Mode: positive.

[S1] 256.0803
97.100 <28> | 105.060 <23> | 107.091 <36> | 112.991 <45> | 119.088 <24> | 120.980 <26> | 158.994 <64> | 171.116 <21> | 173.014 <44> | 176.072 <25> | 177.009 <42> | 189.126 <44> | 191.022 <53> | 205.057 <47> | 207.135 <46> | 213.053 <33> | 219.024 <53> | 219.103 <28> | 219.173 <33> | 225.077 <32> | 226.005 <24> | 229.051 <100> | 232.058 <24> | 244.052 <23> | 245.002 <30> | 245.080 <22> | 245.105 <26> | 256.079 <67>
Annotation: Small ions: 97.100 C7H13+. Observed at 2.3 min.

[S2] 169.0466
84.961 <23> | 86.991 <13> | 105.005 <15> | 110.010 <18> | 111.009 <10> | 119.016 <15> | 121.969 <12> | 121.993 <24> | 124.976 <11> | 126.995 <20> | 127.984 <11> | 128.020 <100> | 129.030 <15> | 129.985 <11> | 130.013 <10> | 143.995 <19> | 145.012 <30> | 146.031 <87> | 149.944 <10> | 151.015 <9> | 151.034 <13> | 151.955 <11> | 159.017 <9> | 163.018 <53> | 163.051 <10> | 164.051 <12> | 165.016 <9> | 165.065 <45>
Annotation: Unassigned. Observed at 0.3 min.

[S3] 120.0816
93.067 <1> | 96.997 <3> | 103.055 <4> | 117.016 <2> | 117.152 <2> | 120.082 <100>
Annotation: Losses from the precursor: NH3 to 103.055. Ion formula probably C8H10N+. Observed at 0.8 min.

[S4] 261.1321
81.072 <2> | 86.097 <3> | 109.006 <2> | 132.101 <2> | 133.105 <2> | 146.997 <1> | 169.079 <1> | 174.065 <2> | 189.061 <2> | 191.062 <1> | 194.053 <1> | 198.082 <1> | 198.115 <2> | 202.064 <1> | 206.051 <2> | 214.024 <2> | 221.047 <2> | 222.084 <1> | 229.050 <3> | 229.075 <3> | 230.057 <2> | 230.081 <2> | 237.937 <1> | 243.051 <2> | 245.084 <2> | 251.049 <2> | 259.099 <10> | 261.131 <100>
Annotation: Small ions: 86.097 C5H12N+. Commonly read as 86.097 (leucine or isoleucine immonium), though other structures fit. Observed at 1.5 min.

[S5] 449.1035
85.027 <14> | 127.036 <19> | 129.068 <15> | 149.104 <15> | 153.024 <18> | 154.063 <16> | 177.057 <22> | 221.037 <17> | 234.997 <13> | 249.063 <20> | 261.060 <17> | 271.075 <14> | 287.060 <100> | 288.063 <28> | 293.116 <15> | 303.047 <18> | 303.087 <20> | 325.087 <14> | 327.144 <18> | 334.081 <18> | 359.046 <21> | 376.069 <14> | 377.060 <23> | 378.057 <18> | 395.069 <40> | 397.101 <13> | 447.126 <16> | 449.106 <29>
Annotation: Losses from the precursor: C6H10O4 to 303.047. Observed at 2.6 min.

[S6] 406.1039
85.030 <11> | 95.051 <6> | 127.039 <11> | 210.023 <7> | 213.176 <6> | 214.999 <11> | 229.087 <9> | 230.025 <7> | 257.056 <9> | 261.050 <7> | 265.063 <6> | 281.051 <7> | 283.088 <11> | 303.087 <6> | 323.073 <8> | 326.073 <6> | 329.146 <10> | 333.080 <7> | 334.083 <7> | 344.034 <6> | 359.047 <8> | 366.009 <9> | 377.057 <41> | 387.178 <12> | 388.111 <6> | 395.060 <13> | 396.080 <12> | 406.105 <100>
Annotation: Small ions: 95.051 C6H7O+, 85.030 C4H5O2+. Observed at 2.3 min.

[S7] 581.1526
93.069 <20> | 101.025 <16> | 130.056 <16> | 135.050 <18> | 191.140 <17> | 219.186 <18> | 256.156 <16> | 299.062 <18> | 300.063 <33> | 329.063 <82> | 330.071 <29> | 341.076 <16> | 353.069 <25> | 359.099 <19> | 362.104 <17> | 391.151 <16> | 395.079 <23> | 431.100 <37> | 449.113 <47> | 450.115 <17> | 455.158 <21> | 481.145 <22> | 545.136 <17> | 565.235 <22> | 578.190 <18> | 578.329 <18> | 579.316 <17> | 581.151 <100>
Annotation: Losses from the precursor: 2 H2O to 545.136, C5H8O4 to 449.113. Ion formula probably C26H29O15+. Observed at 2.3 min.

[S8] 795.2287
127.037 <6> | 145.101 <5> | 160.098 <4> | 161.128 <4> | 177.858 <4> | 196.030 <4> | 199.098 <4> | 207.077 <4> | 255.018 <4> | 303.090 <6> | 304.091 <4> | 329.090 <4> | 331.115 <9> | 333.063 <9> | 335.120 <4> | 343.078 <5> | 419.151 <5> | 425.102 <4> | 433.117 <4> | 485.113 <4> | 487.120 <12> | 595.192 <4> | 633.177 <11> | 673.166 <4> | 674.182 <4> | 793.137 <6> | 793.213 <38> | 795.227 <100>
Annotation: Losses from the precursor: C6H10O5 to 633.177. Ion formula probably C34H44NaO20+. A better scan would help confirm this. Confidence 0.77. Observed at 2.4 min.

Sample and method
Organism or sample type: Citrus sinensis
MS platform: maXis 4G
Preparation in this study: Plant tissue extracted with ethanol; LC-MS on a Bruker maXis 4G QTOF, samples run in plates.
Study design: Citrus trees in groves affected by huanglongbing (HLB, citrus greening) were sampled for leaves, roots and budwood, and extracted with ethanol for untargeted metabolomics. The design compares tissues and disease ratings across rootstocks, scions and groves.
Sample metadata: genotype: rootstock: Swingle; strain: Hamlin; hlb disease rating: 1; material: Leaf; health: Survivor
Data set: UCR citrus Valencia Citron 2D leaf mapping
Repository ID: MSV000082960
